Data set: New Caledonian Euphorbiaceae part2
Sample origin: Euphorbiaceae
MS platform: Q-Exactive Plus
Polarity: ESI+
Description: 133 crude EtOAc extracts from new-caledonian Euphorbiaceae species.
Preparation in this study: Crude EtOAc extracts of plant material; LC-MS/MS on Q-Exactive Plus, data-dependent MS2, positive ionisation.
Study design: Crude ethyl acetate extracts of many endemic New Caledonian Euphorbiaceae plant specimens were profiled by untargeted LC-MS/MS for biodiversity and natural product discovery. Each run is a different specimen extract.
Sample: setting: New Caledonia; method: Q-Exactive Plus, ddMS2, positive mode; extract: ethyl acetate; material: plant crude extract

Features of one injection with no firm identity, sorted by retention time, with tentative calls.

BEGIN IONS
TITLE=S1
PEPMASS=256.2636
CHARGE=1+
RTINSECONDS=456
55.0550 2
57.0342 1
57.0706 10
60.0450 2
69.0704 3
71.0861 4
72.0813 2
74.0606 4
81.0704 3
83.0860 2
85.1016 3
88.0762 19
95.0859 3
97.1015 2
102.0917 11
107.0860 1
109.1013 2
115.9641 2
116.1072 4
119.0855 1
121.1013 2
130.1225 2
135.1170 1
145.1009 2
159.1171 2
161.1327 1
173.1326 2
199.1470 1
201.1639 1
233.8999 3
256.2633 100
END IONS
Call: By mass alone: 130.1225 C7H16NO+, 116.1072 C6H14NO+, 102.0917 C5H12NO+, 97.1015 C7H13+, 88.0762 C4H10NO+, 85.1016 C6H13+, 83.0860 C6H11+, 74.0606 C3H8NO+, 72.0813 C4H10N+, 71.0861 C5H11+, 69.0704 C5H9+, 60.0450 C2H6NO+, 57.0342 C3H5O+. Formula: undetermined. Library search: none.

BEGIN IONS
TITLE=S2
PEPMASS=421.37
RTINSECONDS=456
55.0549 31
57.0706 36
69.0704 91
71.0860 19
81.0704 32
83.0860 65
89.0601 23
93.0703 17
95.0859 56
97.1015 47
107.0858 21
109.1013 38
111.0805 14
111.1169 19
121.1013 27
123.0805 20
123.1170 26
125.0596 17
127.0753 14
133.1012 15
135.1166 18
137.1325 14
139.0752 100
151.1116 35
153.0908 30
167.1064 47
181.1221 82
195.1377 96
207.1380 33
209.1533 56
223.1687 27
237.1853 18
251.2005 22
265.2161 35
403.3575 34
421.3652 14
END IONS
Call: By mass alone: 151.1116 C10H15O+, 137.1325 C10H17+, 135.1166 C10H15+, 133.1012 C10H13+, 127.0753 C7H11O2+, 125.0596 C7H9O2+, 123.1170 C9H15+, 123.0805 C8H11O+, 111.1169 C8H15+, 111.0805 C7H11O+, 109.1013 C8H13+, 107.0858 C8H11+, 97.1015 C7H13+, 95.0859 C7H11+, 93.0703 C7H9+, 89.0601 C4H9O2+, 83.0860 C6H11+, 81.0704 C6H9+, 71.0860 C5H11+, 69.0704 C5H9+, 55.0549 C4H7+. Possible markers: 89.0601 (polyethylene glycol unit). Formula: undetermined. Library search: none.

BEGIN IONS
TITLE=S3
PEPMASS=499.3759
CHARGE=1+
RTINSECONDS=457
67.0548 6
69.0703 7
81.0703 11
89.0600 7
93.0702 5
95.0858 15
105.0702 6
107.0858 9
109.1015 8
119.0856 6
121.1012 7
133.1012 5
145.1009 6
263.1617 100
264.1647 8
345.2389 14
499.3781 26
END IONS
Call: By mass alone: 133.1012 C10H13+, 119.0856 C9H11+, 109.1015 C8H13+, 107.0858 C8H11+, 105.0702 C8H9+, 95.0858 C7H11+, 93.0702 C7H9+, 89.0600 C4H9O2+, 81.0703 C6H9+, 69.0703 C5H9+, 67.0548 C5H7+. Formula: undetermined. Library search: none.

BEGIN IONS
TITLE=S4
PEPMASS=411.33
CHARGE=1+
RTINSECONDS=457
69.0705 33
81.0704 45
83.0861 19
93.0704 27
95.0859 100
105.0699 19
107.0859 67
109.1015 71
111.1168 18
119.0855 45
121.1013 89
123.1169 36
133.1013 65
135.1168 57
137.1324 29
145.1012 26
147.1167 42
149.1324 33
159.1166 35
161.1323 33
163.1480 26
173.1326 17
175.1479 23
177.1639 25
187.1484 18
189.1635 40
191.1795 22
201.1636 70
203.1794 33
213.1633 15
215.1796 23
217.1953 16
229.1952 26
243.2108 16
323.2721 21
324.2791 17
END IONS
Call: By mass alone: 173.1326 C13H17+, 163.1480 C12H19+, 161.1323 C12H17+, 159.1166 C12H15+, 149.1324 C11H17+, 147.1167 C11H15+, 145.1012 C11H13+, 137.1324 C10H17+, 135.1168 C10H15+, 133.1013 C10H13+, 123.1169 C9H15+, 119.0855 C9H11+, 111.1168 C8H15+, 109.1015 C8H13+, 107.0859 C8H11+, 105.0699 C8H9+, 95.0859 C7H11+, 93.0704 C7H9+, 83.0861 C6H11+, 81.0704 C6H9+, 69.0705 C5H9+. Formula: undetermined. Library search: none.

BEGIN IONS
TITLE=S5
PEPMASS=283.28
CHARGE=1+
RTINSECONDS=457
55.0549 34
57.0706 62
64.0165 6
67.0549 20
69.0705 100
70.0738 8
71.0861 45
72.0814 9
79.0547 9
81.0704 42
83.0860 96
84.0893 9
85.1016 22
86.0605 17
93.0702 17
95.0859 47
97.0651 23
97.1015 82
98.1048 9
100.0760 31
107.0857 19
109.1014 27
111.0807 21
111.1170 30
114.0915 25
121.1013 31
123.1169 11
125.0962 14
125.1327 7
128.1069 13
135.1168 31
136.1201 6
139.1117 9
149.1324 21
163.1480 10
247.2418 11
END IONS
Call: By mass alone: 83.0860 C6H11+, 81.0704 C6H9+, 79.0547 C6H7+, 72.0814 C4H10N+, 71.0861 C5H11+, 69.0705 C5H9+, 67.0549 C5H7+. Formula: undetermined. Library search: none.

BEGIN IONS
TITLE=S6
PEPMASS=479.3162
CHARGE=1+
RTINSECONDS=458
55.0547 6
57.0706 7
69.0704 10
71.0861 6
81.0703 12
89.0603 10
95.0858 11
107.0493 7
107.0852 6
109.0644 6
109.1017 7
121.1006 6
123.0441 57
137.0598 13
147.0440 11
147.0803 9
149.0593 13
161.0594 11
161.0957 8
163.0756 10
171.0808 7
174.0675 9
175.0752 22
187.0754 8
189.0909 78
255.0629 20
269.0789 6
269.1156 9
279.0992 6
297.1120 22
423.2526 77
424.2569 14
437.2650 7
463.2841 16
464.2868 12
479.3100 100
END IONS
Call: By mass alone: 147.0803 C10H11O+, 123.0441 C7H7O2+, 109.1017 C8H13+, 107.0852 C8H11+, 107.0493 C7H7O+, 95.0858 C7H11+, 89.0603 C4H9O2+, 81.0703 C6H9+, 71.0861 C5H11+, 69.0704 C5H9+, 55.0547 C4H7+. Formula: undetermined. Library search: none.

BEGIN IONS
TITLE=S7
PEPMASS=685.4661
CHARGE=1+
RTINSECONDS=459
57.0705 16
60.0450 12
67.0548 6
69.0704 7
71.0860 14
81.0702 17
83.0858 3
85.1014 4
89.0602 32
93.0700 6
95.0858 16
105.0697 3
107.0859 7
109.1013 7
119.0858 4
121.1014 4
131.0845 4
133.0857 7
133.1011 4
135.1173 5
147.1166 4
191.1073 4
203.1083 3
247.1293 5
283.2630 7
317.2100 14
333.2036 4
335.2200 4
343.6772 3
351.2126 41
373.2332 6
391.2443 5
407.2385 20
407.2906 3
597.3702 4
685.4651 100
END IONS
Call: By mass alone: 147.1166 C11H15+, 135.1173 C10H15+, 133.1011 C10H13+, 133.0857 C6H13O3+, 119.0858 C9H11+, 109.1013 C8H13+, 107.0859 C8H11+, 105.0697 C8H9+, 95.0858 C7H11+, 93.0700 C7H9+, 89.0602 C4H9O2+, 85.1014 C6H13+, 83.0858 C6H11+, 81.0702 C6H9+, 71.0860 C5H11+, 69.0704 C5H9+, 67.0548 C5H7+, 60.0450 C2H6NO+, 57.0705 C4H9+. Possible markers: 133.0857 (polyethylene glycol unit), 89.0602 (polyethylene glycol unit). Formula: undetermined. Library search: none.

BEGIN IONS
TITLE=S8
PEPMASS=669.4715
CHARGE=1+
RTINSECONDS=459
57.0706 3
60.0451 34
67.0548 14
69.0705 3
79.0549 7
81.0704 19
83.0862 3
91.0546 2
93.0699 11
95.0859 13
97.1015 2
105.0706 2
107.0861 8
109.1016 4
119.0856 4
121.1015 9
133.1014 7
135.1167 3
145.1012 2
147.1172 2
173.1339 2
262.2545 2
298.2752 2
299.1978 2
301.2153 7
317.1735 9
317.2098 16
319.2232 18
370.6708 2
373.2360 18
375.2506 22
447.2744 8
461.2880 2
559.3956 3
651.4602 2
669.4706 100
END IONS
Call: By mass alone: 147.1172 C11H15+, 145.1012 C11H13+, 135.1167 C10H15+, 133.1014 C10H13+, 119.0856 C9H11+, 109.1016 C8H13+, 107.0861 C8H11+, 105.0706 C8H9+, 97.1015 C7H13+, 95.0859 C7H11+, 93.0699 C7H9+, 91.0546 C7H7+, 83.0862 C6H11+, 81.0704 C6H9+, 79.0549 C6H7+, 69.0705 C5H9+, 67.0548 C5H7+, 60.0451 C2H6NO+. Formula: undetermined. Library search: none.

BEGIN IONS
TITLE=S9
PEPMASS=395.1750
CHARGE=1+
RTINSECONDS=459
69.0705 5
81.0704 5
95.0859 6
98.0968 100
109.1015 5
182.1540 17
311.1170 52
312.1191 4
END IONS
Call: By mass alone: 98.0968 C6H12N+, 95.0859 C7H11+. Formula: undetermined. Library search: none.

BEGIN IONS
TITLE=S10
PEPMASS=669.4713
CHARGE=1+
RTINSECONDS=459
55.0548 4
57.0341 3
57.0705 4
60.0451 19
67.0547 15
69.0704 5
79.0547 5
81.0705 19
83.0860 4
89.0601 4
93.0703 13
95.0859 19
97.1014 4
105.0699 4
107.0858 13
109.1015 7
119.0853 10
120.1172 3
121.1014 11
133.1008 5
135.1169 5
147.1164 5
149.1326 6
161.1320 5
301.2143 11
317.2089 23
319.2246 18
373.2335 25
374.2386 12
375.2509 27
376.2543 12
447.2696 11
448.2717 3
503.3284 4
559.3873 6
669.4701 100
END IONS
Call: By mass alone: 149.1326 C11H17+, 135.1169 C10H15+, 119.0853 C9H11+, 109.1015 C8H13+, 107.0858 C8H11+, 105.0699 C8H9+, 97.1014 C7H13+, 95.0859 C7H11+, 93.0703 C7H9+, 89.0601 C4H9O2+, 83.0860 C6H11+, 81.0705 C6H9+, 79.0547 C6H7+, 69.0704 C5H9+, 67.0547 C5H7+, 60.0451 C2H6NO+, 57.0705 C4H9+, 57.0341 C3H5O+, 55.0548 C4H7+. Formula: undetermined. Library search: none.

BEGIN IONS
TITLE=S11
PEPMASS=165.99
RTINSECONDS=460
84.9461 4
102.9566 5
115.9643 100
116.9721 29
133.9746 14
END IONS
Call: Likely inorganic or metal-containing ion. (p = 0.80)

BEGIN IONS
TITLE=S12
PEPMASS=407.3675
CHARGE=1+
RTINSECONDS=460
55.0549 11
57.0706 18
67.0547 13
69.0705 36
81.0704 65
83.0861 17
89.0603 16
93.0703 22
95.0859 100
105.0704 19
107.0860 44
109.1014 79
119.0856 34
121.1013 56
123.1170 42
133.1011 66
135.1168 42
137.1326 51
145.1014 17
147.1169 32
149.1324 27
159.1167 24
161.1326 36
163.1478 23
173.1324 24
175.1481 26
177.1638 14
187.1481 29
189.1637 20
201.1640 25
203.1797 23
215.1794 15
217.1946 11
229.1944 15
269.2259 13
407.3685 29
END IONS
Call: By mass alone: 173.1324 C13H17+, 161.1326 C12H17+, 159.1167 C12H15+, 149.1324 C11H17+, 147.1169 C11H15+, 145.1014 C11H13+, 137.1326 C10H17+, 135.1168 C10H15+, 133.1011 C10H13+, 123.1170 C9H15+, 119.0856 C9H11+, 109.1014 C8H13+, 107.0860 C8H11+, 105.0704 C8H9+, 95.0859 C7H11+, 93.0703 C7H9+, 89.0603 C4H9O2+, 83.0861 C6H11+, 81.0704 C6H9+, 69.0705 C5H9+, 67.0547 C5H7+, 55.0549 C4H7+. Possible markers: 89.0603 (polyethylene glycol unit). Formula: undetermined. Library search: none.

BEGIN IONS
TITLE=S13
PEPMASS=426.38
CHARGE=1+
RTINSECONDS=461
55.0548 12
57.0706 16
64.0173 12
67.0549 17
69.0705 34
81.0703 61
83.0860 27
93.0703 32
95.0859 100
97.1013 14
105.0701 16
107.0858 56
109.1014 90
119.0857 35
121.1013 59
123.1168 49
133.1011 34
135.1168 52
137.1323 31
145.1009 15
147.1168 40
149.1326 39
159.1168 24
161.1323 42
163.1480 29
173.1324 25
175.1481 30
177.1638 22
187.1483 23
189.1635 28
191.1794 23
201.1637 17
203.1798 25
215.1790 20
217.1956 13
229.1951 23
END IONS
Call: Best ion formula, uncertain: C30H49O+. What was isolated is the M+1 isotope of that ion. (p = 0.64)

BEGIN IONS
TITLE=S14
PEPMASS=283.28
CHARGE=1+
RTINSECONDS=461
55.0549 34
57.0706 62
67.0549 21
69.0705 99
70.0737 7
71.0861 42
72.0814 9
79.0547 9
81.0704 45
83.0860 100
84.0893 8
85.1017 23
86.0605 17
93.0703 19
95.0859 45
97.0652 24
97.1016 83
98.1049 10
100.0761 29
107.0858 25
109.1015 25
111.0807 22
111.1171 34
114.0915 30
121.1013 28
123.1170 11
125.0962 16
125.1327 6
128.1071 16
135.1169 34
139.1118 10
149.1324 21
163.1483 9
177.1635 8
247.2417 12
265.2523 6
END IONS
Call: By mass alone: 83.0860 C6H11+, 81.0704 C6H9+, 79.0547 C6H7+, 72.0814 C4H10N+, 71.0861 C5H11+, 69.0705 C5H9+, 67.0549 C5H7+. Formula: undetermined. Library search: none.

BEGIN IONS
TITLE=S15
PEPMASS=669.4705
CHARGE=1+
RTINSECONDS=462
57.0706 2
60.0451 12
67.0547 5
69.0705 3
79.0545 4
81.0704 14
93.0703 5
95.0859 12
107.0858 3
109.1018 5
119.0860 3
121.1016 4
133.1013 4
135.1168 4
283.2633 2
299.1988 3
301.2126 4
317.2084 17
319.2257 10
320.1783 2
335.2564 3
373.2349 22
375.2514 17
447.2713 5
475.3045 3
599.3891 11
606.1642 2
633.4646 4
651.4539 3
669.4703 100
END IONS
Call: By mass alone: 135.1168 C10H15+, 133.1013 C10H13+, 119.0860 C9H11+, 109.1018 C8H13+, 107.0858 C8H11+, 95.0859 C7H11+, 93.0703 C7H9+, 81.0704 C6H9+, 79.0545 C6H7+, 69.0705 C5H9+, 67.0547 C5H7+, 60.0451 C2H6NO+. Formula: undetermined. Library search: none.

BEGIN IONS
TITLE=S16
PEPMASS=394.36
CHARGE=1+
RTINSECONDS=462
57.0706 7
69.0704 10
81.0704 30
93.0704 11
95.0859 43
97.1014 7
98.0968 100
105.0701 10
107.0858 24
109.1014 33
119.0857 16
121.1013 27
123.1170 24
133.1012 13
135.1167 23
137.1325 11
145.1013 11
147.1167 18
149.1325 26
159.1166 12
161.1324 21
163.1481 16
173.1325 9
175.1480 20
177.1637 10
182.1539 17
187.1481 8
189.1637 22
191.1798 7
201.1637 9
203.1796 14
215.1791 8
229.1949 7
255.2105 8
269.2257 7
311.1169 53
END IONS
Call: By mass alone: 173.1325 C13H17+, 163.1481 C12H19+, 161.1324 C12H17+, 159.1166 C12H15+, 149.1325 C11H17+, 147.1167 C11H15+, 145.1013 C11H13+, 137.1325 C10H17+, 135.1167 C10H15+, 133.1012 C10H13+, 123.1170 C9H15+, 119.0857 C9H11+, 109.1014 C8H13+, 107.0858 C8H11+, 105.0701 C8H9+, 98.0968 C6H12N+, 97.1014 C7H13+, 95.0859 C7H11+, 93.0704 C7H9+, 81.0704 C6H9+, 69.0704 C5H9+. Formula: undetermined. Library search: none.
